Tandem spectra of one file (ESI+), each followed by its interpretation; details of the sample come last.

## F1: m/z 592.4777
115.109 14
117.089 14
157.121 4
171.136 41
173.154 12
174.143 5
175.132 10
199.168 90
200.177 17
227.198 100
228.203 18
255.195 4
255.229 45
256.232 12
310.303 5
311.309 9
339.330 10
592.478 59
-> Tentative composition C32H66NO8+. Another ion of the same compound would help confirm this. Much of the strong signal is not assigned to this ion. Elutes at 8.7 min.

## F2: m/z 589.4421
115.110 16
117.090 27
133.084 7
171.138 29 C10H19O2+
173.153 11 C10H21O2+
175.132 32 C9H19O3+
199.168 99 C12H23O2+
200.174 10
227.200 100 C14H27O2+
232.179 4
233.172 6
255.230 36 C16H31O2+
273.206 4
310.305 8
367.287 6
568.111 5
575.447 10
587.420 10
-> Tentative composition C36H61O6+. A better scan would help confirm this. Elutes at 8.7 min.

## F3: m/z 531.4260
81.069 8 C6H9+
83.089 9
117.005 8
146.100 9
171.136 45
175.129 33
199.168 91 C12H23O2+
200.173 8
227.199 100 C14H27O2+
228.206 26
233.181 11
255.232 89 C16H31O2+
283.265 14
305.283 8
312.302 10
339.337 10
528.432 10
529.337 10
-> The ion is C30H59O7+. A better scan would help confirm this. Elutes at 8.8 min.

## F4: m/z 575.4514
143.108 2
171.138 23 C10H19O2+
199.168 87 C12H23O2+
200.171 16
227.199 100 C14H27O2+
228.204 16
229.207 5
255.231 26 C16H31O2+
256.234 3
311.293 3
339.325 10 C22H43O2+
573.383 5
573.877 4
-> [M+H]+ of C32H62O8; probably CCCCCCCCCCCC(=O)OCCOCCOCCOCCOCCOC(=O)CCCCCCCCC or a near isomer. Class: Glycerolipids. Elutes at 8.7 min.
Ranked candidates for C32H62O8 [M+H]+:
- 70% CCCCCCCCCCCC(=O)OCCOCCOCCOCCOCCOC(=O)CCCCCCCCC
- 30% something else

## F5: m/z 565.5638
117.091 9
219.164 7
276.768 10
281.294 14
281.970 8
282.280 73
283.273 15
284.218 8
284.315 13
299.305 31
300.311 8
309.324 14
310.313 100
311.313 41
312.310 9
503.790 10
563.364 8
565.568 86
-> The ion is C36H73N2O2+. A better scan would help confirm this. Elutes at 8.9 min.

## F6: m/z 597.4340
227.196 1
339.325 1 C22H43O2+
597.434 100 C32H62NaO8+ precursor
-> The ion is C32H62NaO8+. Another ion of the same compound would help confirm this. Elutes at 8.7 min.

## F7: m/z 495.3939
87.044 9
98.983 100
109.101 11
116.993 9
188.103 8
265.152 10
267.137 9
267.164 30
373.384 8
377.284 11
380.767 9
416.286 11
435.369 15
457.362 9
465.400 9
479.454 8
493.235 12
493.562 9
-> Small ions: 109.101 C8H13+, 87.044 C4H7O2+. Elutes at 8.8 min.

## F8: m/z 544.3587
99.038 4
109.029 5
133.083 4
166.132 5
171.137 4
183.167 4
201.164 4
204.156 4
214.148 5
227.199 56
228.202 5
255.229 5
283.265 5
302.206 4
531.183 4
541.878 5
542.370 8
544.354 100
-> Small ions: 109.029 C6H5O2+. Elutes at 8.7 min.

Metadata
Acquired on: maXis
Study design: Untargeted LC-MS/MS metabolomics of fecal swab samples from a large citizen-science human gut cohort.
Run details: run type: blank
Title: AmericanGut3K dataset
MassIVE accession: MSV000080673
